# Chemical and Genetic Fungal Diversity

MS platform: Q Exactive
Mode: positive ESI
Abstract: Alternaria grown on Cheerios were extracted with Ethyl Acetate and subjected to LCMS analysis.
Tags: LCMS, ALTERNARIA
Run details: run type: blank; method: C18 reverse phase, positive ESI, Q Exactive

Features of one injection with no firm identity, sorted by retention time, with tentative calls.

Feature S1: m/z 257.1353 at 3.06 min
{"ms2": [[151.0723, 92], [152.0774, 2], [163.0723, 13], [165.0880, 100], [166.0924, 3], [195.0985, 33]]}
Main product ions: 195.0985 C7H11N6O+, 165.0880 C6H9N6+, 163.0723 C6H7N6+. Tentative composition C9H17N6O3+.
Structure candidates for C9H16N6O3 [M+H]+, most likely first: COCNc1nc(NCC=O)nc(NCOC)n1 0.11 | N-[4,6-bis(methoxymethylamino)-1,3,5-triazin-2-yl]acetamide, COCNc1nc(NCOC)nc(NC(C)=O)n1 0.05 | other 0.84

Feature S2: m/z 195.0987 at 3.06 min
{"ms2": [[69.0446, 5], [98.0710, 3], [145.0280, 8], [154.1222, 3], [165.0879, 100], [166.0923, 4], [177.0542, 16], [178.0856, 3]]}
Tentative composition C7H11N6O+. May be an in-source fragment.

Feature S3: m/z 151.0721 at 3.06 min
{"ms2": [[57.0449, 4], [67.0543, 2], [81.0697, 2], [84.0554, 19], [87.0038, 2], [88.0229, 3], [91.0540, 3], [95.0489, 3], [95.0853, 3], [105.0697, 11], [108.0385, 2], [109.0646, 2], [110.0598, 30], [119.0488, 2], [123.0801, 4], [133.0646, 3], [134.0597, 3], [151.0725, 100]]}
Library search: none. No formula scored well. Low-mass fragments fit 110.0598 C6H8NO+, 109.0646 C7H9O+, 95.0853 C7H11+, 95.0489 C6H7O+, 84.0554 C3H6N3+, 81.0697 C6H9+, 67.0543 C5H7+, 57.0449 C2H5N2+.

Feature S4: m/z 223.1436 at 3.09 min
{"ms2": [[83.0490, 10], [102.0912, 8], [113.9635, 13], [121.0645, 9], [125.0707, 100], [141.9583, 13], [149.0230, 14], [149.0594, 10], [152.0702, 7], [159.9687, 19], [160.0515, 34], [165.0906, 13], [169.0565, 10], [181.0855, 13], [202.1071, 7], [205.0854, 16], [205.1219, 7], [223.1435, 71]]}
Assigned ions: 165.0906 C10H13O2+, 149.0594 C9H9O2+, 125.0707 C6H9N2O+, 121.0645 C8H9O+, 102.0912 C5H12NO+, 83.0490 C5H7O+. Tentative composition C12H19N2O2+.

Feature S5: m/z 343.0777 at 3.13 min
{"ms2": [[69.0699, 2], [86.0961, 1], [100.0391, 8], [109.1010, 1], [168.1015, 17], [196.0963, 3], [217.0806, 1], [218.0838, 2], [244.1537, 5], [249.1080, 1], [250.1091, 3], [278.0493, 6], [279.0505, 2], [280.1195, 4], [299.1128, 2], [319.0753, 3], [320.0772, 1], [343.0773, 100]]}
Tentative composition C16H16NaO7+. This ion alone may not settle the call.

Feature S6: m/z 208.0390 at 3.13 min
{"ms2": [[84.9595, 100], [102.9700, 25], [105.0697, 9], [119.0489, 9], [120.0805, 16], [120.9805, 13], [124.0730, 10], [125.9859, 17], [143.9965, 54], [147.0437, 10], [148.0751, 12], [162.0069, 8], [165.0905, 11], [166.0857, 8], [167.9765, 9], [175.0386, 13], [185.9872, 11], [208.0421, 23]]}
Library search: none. No formula scored well.

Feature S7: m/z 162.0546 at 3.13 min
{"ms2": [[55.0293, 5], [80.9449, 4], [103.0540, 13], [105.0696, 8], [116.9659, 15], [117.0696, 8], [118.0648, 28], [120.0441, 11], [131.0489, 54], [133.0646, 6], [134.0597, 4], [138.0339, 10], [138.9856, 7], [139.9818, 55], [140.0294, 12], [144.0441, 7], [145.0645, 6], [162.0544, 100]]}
Main product ions: 144.0441 C9H6NO+, 134.0597 C8H8NO+, 120.0441 C7H6NO+, 118.0648 C8H8N+, 103.0540 C8H7+. Tentative composition C9H8NO2+.

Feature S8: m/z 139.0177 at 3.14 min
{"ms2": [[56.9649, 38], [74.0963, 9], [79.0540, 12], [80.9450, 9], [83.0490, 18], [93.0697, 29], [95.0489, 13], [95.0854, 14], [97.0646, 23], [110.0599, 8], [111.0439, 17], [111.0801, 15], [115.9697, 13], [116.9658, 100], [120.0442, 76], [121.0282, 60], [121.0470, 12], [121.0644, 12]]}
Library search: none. No formula scored well.

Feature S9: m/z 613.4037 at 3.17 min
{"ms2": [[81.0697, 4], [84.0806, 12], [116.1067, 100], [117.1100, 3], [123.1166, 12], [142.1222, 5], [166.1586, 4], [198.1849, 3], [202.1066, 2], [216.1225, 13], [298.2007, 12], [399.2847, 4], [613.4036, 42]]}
Fragments: 216.1225 C10H18NO4+, 116.1067 C6H14NO+. Ion C32H57N2O9+, likely [M+H]+ of C32H56N2O9; structure open.

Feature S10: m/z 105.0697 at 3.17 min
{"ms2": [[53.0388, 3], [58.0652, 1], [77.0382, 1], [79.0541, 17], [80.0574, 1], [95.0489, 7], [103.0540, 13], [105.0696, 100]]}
Fragment formulas: 79.0541 C6H7+, 53.0388 C4H5+. Ion formula C8H9+; adduct and structure open.

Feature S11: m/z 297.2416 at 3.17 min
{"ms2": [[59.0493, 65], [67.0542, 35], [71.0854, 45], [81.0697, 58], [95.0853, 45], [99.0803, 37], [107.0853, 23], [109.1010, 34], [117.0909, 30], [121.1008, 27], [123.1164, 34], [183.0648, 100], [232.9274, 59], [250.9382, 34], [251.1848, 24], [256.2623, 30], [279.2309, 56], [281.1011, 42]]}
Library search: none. No formula scored well. Precursor loses H2O to 279.2309. Low-mass fragments fit 123.1164 C9H15+, 109.1010 C8H13+, 99.0803 C6H11O+, 95.0853 C7H11+, 81.0697 C6H9+, 71.0854 C5H11+, 67.0542 C5H7+, 59.0493 C3H7O+.

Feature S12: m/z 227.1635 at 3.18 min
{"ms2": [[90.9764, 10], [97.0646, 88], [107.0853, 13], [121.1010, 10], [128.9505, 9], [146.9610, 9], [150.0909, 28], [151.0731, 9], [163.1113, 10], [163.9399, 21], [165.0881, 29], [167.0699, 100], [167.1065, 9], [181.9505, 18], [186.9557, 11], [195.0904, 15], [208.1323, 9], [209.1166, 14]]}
Assigned ions: 107.0853 C8H11+, 97.0646 C6H9O+. Ion C13H23O3+, likely [M+H]+ of C13H22O3; structure open. Some main peaks are unassigned, so the spectrum may be mixed.

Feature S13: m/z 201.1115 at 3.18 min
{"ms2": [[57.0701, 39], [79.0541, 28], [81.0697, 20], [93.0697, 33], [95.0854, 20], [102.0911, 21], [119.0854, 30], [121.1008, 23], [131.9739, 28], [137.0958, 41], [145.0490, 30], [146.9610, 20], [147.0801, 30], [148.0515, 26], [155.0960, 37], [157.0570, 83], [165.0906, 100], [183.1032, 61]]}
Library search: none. No formula scored well. Precursor loses 2 H2O to 165.0906, 3 H2O to 147.0801, C4H8 to 145.0490, CH2O2 + H2O to 137.0958. Low-mass fragments fit 137.0958 C9H13O+, 121.1008 C9H13+, 95.0854 C7H11+, 93.0697 C7H9+, 81.0697 C6H9+, 79.0541 C6H7+, 57.0701 C4H9+.

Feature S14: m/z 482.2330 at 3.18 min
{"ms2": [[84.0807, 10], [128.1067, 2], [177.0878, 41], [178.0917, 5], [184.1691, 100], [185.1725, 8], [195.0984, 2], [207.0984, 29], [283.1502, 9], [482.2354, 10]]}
Tentative composition C22H37NNaO9+. This ion alone may not settle the call.

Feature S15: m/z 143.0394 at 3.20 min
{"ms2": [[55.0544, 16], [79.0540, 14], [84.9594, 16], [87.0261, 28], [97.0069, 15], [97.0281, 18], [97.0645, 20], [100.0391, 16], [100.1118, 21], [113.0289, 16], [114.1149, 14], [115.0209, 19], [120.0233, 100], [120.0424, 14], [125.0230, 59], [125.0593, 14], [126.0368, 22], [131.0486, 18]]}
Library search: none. No formula scored well. Precursor loses CH2O to 113.0289. Low-mass fragments fit 97.0645 C6H9O+, 79.0540 C6H7+.

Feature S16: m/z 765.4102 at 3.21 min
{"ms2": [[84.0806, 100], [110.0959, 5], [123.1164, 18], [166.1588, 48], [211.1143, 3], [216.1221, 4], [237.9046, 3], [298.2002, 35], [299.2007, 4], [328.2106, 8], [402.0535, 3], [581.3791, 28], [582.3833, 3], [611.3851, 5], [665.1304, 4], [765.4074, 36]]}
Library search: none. No formula scored well. Low-mass fragments fit 166.1588 C11H20N+, 123.1164 C9H15+, 84.0806 C5H10N+. Possible markers: 84.0806 (lysine or pipecolate immonium).

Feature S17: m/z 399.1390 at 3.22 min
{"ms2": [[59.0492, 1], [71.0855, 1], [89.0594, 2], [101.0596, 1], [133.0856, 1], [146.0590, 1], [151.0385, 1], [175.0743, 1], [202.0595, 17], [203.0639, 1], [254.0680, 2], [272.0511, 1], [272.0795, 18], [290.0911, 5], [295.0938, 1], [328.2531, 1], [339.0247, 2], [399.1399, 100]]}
Ion C20H24NaO7+, likely [M+Na]+ of C20H24O7; structure open. A better scan would help confirm this.
Structure candidates for C20H24O7 [M+Na]+, most likely first: COc1cc(C(O)C(CO)Oc2ccc(C=CCO)cc2OC)ccc1O 0.28 | other 0.72

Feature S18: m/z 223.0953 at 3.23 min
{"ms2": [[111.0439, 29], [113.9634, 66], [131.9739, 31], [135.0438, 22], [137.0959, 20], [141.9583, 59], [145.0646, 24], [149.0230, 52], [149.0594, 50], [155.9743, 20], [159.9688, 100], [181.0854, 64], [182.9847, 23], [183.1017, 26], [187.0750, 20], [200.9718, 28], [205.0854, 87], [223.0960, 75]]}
Fragments: 205.0854 C12H13O3+, 181.0854 C10H13O3+, 149.0230 C8H5O3+. Ion C12H15O4+, likely [M+H]+ of C12H14O4; structure open.

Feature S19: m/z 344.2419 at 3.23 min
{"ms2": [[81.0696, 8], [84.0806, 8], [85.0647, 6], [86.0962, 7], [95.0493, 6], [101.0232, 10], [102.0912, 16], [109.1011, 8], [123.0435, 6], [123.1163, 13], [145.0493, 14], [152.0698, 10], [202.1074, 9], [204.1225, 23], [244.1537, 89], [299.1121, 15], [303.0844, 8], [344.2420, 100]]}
Main product ions: 244.1537 C12H22NO4+, 204.1225 C9H18NO4+, 102.0912 C5H12NO+. Ion C18H34NO5+, likely [M+H]+ of C18H33NO5; structure open.

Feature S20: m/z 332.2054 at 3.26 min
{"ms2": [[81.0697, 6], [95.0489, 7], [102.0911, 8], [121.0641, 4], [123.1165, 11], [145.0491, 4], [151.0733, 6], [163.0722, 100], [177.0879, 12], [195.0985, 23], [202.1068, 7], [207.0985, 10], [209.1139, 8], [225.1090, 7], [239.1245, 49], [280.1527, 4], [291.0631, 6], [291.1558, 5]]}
Tentative composition C16H30NO6+. A better scan would help confirm this. Some main peaks are unassigned, so the spectrum may be mixed.

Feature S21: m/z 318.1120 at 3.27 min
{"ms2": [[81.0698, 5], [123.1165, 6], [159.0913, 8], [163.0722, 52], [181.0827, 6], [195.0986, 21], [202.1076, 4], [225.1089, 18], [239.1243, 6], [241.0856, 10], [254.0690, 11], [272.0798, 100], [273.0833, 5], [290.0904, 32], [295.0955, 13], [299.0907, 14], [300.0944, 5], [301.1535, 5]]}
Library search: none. No formula scored well. Low-mass fragments fit 159.0913 C10H11N2+, 123.1165 C9H15+.

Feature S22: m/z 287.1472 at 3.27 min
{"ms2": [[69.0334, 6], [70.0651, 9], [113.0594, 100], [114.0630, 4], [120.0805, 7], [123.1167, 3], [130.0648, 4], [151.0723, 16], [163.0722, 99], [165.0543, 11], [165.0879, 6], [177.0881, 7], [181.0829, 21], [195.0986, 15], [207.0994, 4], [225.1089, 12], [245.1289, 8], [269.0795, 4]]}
Tentative composition C14H23O6+. This ion alone may not settle the call. Some main peaks are unassigned, so the spectrum may be mixed.

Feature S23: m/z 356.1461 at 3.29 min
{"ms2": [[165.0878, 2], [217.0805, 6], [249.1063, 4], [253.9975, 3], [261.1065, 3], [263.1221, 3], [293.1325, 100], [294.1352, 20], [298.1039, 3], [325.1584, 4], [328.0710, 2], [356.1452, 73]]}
Ion formula C18H23NNaO5+; adduct and structure open. This ion alone may not settle the call. Some main peaks are unassigned, so the spectrum may be mixed.

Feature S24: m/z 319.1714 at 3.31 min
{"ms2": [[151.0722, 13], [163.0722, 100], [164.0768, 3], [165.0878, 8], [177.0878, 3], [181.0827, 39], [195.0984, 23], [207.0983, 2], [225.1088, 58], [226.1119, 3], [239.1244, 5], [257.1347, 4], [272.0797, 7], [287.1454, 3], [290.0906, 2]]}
Main product ions: 239.1244 C9H15N6O2+, 225.1088 C8H13N6O2+, 165.0878 C6H9N6+, 163.0722 C6H7N6+. [M+H]+ of C11H22N6O5; a weak lead is COCN(CO)c1nc(NCO)nc(N(COC)COC)n1 or something close to it.
Structure candidates for C11H22N6O5 [M+H]+, most likely first: COCN(CO)c1nc(NCO)nc(N(COC)COC)n1 0.30 | COCNc1nc(N(CO)COC)nc(N(CO)COC)n1 0.24 | other 0.46

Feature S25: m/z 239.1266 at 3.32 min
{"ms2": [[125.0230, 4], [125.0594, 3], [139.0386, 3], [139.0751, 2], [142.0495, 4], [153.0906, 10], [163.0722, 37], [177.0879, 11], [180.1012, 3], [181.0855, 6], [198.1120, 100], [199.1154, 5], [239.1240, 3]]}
Ion formula C13H19O4+; adduct and structure open. A better scan would help confirm this. Some main peaks are unassigned, so the spectrum may be mixed.
